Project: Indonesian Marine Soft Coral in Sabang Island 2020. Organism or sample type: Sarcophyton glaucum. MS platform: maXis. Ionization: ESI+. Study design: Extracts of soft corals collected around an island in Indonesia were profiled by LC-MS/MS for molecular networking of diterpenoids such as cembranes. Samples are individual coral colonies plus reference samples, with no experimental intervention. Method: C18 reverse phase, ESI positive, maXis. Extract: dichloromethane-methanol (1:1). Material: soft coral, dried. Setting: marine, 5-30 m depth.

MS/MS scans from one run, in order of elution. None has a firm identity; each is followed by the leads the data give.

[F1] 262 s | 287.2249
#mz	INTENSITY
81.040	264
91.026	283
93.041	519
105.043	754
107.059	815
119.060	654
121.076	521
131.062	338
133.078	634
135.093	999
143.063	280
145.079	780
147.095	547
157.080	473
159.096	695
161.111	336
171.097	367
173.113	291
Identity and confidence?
Low-mass fragments fit 119.060 C7H7N2+.

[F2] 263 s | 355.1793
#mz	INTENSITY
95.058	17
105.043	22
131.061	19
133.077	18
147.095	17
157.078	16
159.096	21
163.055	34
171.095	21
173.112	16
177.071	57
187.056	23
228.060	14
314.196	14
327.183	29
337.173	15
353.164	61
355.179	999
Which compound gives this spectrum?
Neutral losses: CO to 327.183.

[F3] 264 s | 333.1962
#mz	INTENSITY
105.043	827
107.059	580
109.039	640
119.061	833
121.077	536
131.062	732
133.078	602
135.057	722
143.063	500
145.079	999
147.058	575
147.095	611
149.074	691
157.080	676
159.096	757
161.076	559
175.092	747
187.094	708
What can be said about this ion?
Low-mass fragments fit 119.061 C7H7N2+.

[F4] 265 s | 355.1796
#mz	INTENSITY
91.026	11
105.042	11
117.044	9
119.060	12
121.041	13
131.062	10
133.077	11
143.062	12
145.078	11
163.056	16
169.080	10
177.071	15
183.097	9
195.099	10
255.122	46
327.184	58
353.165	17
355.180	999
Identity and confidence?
Neutral losses: CO to 327.184. Low-mass fragments fit 117.044 C7H5N2+.

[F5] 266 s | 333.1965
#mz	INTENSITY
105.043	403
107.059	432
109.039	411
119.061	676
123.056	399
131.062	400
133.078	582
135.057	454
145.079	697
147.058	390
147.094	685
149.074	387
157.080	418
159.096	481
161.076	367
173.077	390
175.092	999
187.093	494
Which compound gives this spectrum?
Low-mass fragments fit 119.061 C7H7N2+.

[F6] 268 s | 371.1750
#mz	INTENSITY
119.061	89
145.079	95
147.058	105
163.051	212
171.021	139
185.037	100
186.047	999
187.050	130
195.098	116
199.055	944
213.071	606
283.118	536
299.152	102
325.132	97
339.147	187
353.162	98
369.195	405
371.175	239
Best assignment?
Neutral losses: CH4O to 339.147. Low-mass fragments fit 119.061 C7H7N2+.

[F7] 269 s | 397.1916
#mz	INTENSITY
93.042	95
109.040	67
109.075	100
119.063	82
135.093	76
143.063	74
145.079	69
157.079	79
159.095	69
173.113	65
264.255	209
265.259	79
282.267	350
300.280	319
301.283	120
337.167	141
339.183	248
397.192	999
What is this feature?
Low-mass fragments fit 109.040 C5H5N2O+.

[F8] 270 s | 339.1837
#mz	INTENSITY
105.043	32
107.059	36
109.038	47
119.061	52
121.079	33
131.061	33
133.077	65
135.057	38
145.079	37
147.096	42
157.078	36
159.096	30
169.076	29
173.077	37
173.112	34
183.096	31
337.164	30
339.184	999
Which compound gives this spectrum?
Low-mass fragments fit 119.061 C7H7N2+.
